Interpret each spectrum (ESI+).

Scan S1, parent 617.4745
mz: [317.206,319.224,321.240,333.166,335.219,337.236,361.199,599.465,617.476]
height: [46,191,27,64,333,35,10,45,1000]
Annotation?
No confident match or formula. It comes off at 7.7 min.

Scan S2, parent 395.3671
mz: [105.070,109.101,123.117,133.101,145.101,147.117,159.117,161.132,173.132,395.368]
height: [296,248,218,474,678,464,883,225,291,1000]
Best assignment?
Fragments with one fitting formula: 173.132 C13H17+, 161.132 C12H17+, 159.117 C12H15+, 147.117 C11H15+, 145.101 C11H13+, 133.101 C10H13+, 123.117 C9H15+, 109.101 C8H13+, 105.070 C8H9+. It comes off at 7.8 min.

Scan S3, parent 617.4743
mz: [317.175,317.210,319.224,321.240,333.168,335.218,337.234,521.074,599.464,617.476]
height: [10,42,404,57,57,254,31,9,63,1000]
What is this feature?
No annotation. It comes off at 7.8 min.

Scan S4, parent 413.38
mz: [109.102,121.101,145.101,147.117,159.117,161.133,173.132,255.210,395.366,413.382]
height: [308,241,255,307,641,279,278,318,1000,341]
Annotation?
Fragments with one fitting formula: 173.132 C13H17+, 161.133 C12H17+, 159.117 C12H15+, 147.117 C11H15+, 145.101 C11H13+, 109.102 C8H13+. It comes off at 7.8 min.

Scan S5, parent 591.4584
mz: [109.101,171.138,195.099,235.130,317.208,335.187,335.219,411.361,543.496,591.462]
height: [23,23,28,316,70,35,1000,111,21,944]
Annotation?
Unassigned. It comes off at 7.8 min.

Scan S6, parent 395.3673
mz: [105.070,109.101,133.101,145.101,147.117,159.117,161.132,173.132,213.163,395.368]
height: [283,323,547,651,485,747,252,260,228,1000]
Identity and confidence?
Fragments with one fitting formula: 173.132 C13H17+, 161.132 C12H17+, 159.117 C12H15+, 147.117 C11H15+, 145.101 C11H13+, 133.101 C10H13+, 109.101 C8H13+, 105.070 C8H9+. It comes off at 7.8 min.

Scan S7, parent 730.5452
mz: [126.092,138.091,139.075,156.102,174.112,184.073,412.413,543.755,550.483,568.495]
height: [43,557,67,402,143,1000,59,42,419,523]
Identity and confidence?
Fragments with one fitting formula: 174.112 C8H16NO3+, 156.102 C8H14NO2+, 138.091 C8H12NO+. It comes off at 7.8 min.

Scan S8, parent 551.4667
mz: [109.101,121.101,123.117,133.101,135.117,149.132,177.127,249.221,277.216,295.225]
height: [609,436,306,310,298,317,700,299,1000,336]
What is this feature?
Fragments with one fitting formula: 149.132 C11H17+, 135.117 C10H15+, 133.101 C10H13+, 123.117 C9H15+, 109.101 C8H13+. It comes off at 7.9 min.

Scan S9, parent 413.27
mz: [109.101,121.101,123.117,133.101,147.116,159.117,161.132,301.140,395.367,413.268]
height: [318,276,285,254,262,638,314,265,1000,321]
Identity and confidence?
Fragments with one fitting formula: 161.132 C12H17+, 159.117 C12H15+, 147.116 C11H15+, 133.101 C10H13+, 123.117 C9H15+, 109.101 C8H13+. It comes off at 7.9 min.

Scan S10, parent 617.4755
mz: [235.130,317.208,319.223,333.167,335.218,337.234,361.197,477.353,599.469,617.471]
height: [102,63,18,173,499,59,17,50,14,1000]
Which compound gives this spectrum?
Unassigned. It comes off at 7.9 min.

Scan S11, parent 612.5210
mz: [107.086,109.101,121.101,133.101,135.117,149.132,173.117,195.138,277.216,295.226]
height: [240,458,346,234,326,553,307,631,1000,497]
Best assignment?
Fragments with one fitting formula: 173.117 C9H17O3+, 149.132 C11H17+, 135.117 C10H15+, 133.101 C10H13+, 109.101 C8H13+, 107.086 C8H11+. It comes off at 7.9 min.

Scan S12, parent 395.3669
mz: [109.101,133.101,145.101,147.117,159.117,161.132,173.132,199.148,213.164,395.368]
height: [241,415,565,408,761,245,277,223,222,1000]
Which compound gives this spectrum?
Fragments with one fitting formula: 173.132 C13H17+, 161.132 C12H17+, 159.117 C12H15+, 147.117 C11H15+, 145.101 C11H13+, 133.101 C10H13+, 109.101 C8H13+. It comes off at 7.9 min.

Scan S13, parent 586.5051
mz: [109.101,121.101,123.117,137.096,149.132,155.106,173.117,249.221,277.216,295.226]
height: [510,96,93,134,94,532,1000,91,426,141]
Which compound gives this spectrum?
Fragments with one fitting formula: 173.117 C9H17O3+, 155.106 C9H15O2+, 149.132 C11H17+, 137.096 C9H13O+, 123.117 C9H15+, 109.101 C8H13+. It comes off at 7.9 min.

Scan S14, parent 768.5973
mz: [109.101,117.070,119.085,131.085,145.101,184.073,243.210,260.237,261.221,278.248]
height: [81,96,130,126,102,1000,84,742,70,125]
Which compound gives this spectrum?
Fragments with one fitting formula: 145.101 C11H13+, 131.085 C10H11+, 119.085 C9H11+, 117.070 C9H9+, 109.101 C8H13+. It comes off at 8.0 min.

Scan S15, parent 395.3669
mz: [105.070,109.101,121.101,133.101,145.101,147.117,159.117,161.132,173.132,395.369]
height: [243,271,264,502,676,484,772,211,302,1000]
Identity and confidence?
Fragments with one fitting formula: 173.132 C13H17+, 161.132 C12H17+, 159.117 C12H15+, 147.117 C11H15+, 145.101 C11H13+, 133.101 C10H13+, 109.101 C8H13+, 105.070 C8H9+. It comes off at 8.0 min.

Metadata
Organisms in the study include: Homo sapiens, Felis catus
Acquired on: qExactive
Method: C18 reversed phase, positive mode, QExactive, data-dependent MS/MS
Extract: 70% methanol swab extract
Study: Fermentation Festival Samples GNPS
